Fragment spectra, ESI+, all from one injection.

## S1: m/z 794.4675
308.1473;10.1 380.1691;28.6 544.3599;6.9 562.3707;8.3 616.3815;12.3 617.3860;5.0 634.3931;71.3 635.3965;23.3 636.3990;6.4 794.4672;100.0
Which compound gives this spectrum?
Likely formula C40H69NO13 ([M+Na]+, ion C40H69NNaO13+). Eluted at 419 s.
Annotated peaks: 794.4672 precursor | 616.3815 C33H55NNaO8+ loss of C7H14O5

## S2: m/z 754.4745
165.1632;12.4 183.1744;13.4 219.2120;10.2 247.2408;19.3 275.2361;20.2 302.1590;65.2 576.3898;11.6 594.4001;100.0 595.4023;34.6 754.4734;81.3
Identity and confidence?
Tentative composition C40H68NO12+. Eluted at 419 s.
Annotated peaks: 754.4734 precursor | 594.4001 C33H56NO8+ loss of C7H12O4 | 576.3898 C33H54NO7+ loss of C7H14O5 | 302.1590 C14H24NO6+ | 275.2361 C19H31O+ | 247.2408 C18H31+ | 219.2120 C16H27+ | 183.1744 C12H23O+ | 165.1632 C12H21+

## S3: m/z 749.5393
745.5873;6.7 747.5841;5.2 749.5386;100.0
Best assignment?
The ion is C38H78NaO12+. Another ion of the same compound would help confirm this. Eluted at 531 s.

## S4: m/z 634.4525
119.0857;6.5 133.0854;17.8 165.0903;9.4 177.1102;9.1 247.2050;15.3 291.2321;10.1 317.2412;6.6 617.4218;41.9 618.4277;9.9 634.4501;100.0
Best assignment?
Tentatively Nonoxynol-9, CCCCCCCCCc1ccc(OCCOCCOCCOCCOCCOCCOCCOCCOCCO)cc1 (C33H60O10, [M+NH4]+). Eluted at 374 s.
Annotated peaks: 634.4501 precursor | 617.4218 C33H61O10+ loss of NH3 | 291.2321 C19H31O2+ | 247.2050 C17H27O+ | 165.0903 C10H13O2+ | 133.0854 C6H13O3+ | 119.0857 C9H11+
Chance of each structure for C33H60O10 [M+NH4]+: Nonoxynol-9, CCCCCCCCCc1ccc(OCCOCCOCCOCCOCCOCCOCCOCCOCCO)cc1 (0.51) | CCC(C)CCC(CC)c1ccc(OCCOCCOCCOCCOCCOCCOCCOCCOCCO)cc1 (0.07) | CCC(C)CC(C)(CC)c1ccc(OCCOCCOCCOCCOCCOCCOCCOCCOCCO)cc1 (0.06) | CCCCCCC(C)(C)c1ccc(OCCOCCOCCOCCOCCOCCOCCOCCOCCO)cc1 (0.05) | not listed (0.31)

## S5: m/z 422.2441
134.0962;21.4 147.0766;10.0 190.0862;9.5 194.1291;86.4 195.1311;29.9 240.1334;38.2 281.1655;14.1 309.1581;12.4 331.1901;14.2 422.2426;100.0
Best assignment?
Small ions: 134.0962 C9H12N+. Eluted at 171 s.

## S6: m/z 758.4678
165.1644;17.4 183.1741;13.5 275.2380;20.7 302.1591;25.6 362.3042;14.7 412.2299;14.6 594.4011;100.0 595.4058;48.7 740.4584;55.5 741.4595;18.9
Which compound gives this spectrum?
Formula candidates: C37H69NNaO13+ 0.19. Neutral losses: H2O to 740.4584. Small ions: 165.1644 C12H21+. Eluted at 383 s.

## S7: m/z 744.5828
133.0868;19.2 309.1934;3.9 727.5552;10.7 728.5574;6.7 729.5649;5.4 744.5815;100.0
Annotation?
The ion is C38H82NO12+. Class: Organooxygen compounds. This scan alone may not settle the call. Eluted at 532 s.
Annotated peaks: 744.5815 precursor | 727.5552 C38H79O12+ loss of NH3 | 309.1934 C17H27NO4+• | 133.0868 C6H13O3+

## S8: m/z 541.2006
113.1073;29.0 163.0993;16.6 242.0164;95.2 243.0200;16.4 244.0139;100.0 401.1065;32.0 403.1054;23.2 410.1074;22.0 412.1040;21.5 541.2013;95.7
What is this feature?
Small ions: 113.1073 C6H13N2+. Eluted at 175 s.

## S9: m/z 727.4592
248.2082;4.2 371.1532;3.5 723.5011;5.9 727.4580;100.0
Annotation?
Tentative composition C37H68NaO12+. Another ion of the same compound would help confirm this. Eluted at 367 s.

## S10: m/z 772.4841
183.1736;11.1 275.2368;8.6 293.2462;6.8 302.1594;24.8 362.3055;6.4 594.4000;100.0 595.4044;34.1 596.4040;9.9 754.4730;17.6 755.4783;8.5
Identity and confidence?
Tentative composition C40H70NO13+. Another ion of the same compound would help confirm this. Eluted at 418 s.
Annotated peaks: 754.4730 C40H68NO12+ loss of H2O | 594.4000 C33H56NO8+ loss of C7H14O5 | 362.3055 C23H40NO2+ | 302.1594 C14H24NO6+ | 293.2462 C19H33O2+ | 275.2368 C19H31O+ | 183.1736 C12H23O+

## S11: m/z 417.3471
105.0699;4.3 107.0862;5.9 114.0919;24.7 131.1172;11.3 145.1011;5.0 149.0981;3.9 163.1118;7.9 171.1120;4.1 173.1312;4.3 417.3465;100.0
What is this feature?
Likely formula C26H44N2O2 ([M+H]+, ion C26H45N2O2+). Eluted at 183 s.
Annotated peaks: 417.3465 precursor | 171.1120 C8H15N2O2+ | 163.1118 C11H15O+ | 145.1011 C11H13+ | 131.1172 C6H15N2O+ | 114.0919 C6H12NO+ | 107.0862 C8H11+ | 105.0699 C8H9+

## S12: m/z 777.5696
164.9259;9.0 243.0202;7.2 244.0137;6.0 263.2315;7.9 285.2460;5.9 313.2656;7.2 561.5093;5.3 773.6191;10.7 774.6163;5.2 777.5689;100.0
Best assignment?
Tentative composition C40H82NaO12+. Another ion of the same compound would help confirm this. Eluted at 600 s.

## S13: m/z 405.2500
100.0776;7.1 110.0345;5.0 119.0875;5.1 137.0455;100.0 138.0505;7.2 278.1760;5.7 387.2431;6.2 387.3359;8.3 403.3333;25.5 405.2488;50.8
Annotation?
Likely formula C21H32N4O4 ([M+H]+, ion C21H33N4O4+). This scan alone may not settle the call. Eluted at 188 s.
Annotated peaks: 405.2488 precursor | 278.1760 C16H24NO3+ loss of C5H9N3O | 137.0455 C5H5N4O+ | 110.0345 C4H4N3O+

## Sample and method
Species: Cyanobacteria
Acquired on: maXis
Title: Cyanobacteria Plate 32 33 34
Repository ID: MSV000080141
